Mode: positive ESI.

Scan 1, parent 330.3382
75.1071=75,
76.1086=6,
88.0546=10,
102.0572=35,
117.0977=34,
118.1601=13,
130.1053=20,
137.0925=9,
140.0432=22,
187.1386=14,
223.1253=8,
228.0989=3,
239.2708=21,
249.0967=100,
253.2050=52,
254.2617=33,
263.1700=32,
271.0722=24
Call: Best ion formula, uncertain: C20H44NO2+. Some main peaks are unassigned, so the spectrum may be mixed. RT = 1507 s

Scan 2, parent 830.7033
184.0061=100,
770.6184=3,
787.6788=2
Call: Best ion formula, uncertain: C48H97NO7P+. This scan alone may not settle the call. RT = 1502 s

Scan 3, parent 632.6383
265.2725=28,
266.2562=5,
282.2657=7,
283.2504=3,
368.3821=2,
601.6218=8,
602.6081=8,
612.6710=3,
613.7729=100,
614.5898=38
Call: Ion formula C42H82NO2+; adduct and structure open. This scan alone may not settle the call. Some main peaks are unassigned, so the spectrum may be mixed. RT = 1478 s

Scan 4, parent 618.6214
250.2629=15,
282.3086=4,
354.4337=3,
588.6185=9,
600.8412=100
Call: Ion formula C41H80NO2+; adduct and structure open. This scan alone may not settle the call. Some main peaks are unassigned, so the spectrum may be mixed. RT = 1507 s

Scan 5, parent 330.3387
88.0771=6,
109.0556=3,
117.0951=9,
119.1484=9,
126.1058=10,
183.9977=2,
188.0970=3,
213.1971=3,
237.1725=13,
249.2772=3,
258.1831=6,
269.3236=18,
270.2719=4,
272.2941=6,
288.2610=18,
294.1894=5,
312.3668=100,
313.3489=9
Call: Best ion formula, uncertain: C20H44NO2+. This scan alone may not settle the call. Some main peaks are unassigned, so the spectrum may be mixed. RT = 1480 s

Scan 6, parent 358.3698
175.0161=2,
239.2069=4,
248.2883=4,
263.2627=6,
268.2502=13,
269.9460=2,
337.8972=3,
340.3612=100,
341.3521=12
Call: Best ion formula, uncertain: C22H48NO2+. This scan alone may not settle the call. RT = 1501 s

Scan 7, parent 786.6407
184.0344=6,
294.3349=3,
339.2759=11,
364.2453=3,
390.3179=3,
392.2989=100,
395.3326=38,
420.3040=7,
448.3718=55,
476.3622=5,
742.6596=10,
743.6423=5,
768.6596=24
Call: Best ion formula, uncertain: C45H89NO7P+. RT = 1506 s

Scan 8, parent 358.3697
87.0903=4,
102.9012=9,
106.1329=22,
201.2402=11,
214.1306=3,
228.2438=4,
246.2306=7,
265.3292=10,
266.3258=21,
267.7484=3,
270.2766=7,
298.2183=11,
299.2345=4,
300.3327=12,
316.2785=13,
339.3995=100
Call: Best ion formula, uncertain: C22H48NO2+. RT = 1510 s

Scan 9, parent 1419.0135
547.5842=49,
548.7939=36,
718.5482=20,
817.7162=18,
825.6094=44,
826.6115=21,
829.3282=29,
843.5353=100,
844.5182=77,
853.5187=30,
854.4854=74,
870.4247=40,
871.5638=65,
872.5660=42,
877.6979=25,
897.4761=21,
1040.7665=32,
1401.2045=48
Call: Best ion formula, uncertain: C77H146NO17P2+. Some main peaks are unassigned, so the spectrum may be mixed. RT = 1512 s

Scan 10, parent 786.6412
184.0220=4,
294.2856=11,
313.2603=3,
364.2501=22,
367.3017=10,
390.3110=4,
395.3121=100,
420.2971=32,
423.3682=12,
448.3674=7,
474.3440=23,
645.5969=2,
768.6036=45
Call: Best ion formula, uncertain: C45H89NO7P+. This scan alone may not settle the call. RT = 1496 s

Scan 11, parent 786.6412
95.0860=4,
97.1017=4,
109.1018=3,
184.0743=18 = C5H15NO4P+,
294.3172=8 = C20H40N+,
313.2756=7 = C19H37O3+,
321.3170=4 = C22H41O+,
367.3226=10 = C23H43O3+,
392.2948=15 = C20H43NO4P+,
395.3541=100 = C25H47O3+,
423.3854=9 = C27H51O3+
Call: A weak lead: PE O-40:2, C45H88NO7P, [M+H]+. RT = 1496 s

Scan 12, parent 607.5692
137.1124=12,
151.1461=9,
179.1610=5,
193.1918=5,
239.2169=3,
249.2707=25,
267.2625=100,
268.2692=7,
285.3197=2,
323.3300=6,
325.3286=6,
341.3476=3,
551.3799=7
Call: Ion formula C39H75O4+; adduct and structure open. This scan alone may not settle the call. Some main peaks are unassigned, so the spectrum may be mixed. RT = 1513 s

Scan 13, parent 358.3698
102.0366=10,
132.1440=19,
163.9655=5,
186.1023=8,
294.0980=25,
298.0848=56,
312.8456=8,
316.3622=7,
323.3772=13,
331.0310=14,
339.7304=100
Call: Best ion formula, uncertain: C22H48NO2+. RT = 1483 s

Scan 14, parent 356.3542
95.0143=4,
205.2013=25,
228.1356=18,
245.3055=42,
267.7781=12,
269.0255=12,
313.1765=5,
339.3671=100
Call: Ion formula C22H46NO2+; adduct and structure open. RT = 1486 s

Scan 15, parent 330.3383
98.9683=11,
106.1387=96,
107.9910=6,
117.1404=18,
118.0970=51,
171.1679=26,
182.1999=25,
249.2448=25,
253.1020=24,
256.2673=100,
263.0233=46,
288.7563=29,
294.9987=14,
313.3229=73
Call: Best ion formula, uncertain: C20H44NO2+. Some main peaks are unassigned, so the spectrum may be mixed. RT = 1488 s

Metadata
Species: Homo sapiens
Instrument: LTQ Orbitrap Velos
Study design: Lipidomics of human HEK293T cells to see how SARS-CoV-2 changes host lipids. Cells were either infected with SARS-CoV-2 or mock-infected, or transfected with individual viral proteins or an empty vector control.
This injection: strain: HEK293T; material: cells; time: 48 h; treatment: viral protein E plasmid
Title: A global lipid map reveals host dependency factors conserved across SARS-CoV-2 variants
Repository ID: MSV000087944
